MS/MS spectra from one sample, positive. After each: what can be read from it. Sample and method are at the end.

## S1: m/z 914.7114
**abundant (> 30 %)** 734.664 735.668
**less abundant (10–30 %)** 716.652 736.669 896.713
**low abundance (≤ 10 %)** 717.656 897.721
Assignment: Tentative composition C57H97NNaO6+. Another ion of the same compound would help confirm this. Retention time: 1056 s.
Fragment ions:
- 896.713 = C57H95NNaO5+ (H2O lost)

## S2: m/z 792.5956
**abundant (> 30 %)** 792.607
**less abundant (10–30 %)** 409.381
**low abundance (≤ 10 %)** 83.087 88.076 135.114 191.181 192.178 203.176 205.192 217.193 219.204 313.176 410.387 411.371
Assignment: Low-mass fragments fit 88.076 C4H10NO+, 83.087 C6H11+. Retention time: 1056 s.

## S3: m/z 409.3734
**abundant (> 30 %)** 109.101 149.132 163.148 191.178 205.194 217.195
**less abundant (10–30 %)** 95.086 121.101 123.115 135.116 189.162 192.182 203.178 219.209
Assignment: Low-mass fragments fit 95.086 C7H11+. Retention time: 1056 s.

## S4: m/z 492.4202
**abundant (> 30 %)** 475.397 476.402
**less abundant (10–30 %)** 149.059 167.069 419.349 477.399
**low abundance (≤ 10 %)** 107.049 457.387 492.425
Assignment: Precursor loses NH3 to 475.397. Ranked ion formulas (unconfirmed): C27H58NO6+ 0.58. Under C27H58NO6+: fragments: 475.397 C27H55O6+, 457.387 C27H53O5+, 167.069 C9H11O3+, 149.059 C9H9O2+, 107.049 C7H7O+. Retention time: 1064 s.

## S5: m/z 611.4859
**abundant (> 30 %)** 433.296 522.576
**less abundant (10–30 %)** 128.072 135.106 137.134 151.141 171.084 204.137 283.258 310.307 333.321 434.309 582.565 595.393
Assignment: Low-mass fragments fit 137.134 C10H17+, 128.072 C6H10NO2+. Retention time: 1065 s.

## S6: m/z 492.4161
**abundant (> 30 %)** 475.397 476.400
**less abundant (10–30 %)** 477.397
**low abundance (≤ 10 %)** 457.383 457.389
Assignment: Ranked ion formulas (unconfirmed): C34H54NO+ 0.47. Retention time: 1066 s.

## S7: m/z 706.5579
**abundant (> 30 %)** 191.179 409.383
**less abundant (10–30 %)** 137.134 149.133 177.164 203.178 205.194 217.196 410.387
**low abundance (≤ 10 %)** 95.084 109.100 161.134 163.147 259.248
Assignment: Low-mass fragments fit 149.133 C11H17+, 137.134 C10H17+. Ranked ion formulas (unconfirmed): C42H76NO7+ 0.40. Retention time: 1069 s.

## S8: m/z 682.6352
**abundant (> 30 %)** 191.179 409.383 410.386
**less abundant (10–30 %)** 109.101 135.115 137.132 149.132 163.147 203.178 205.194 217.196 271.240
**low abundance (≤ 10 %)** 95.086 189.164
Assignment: Low-mass fragments fit 109.101 C8H13+, 95.086 C7H11+. Retention time: 1070 s.

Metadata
Source given for the study: eudicotyledons
MS platform: Maxis II q-TOF
Study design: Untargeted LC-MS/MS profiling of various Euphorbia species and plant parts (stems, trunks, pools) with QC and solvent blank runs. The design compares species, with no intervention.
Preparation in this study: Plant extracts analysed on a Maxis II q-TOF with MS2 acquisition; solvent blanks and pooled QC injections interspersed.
Material: stem
Data set: Various plant parts
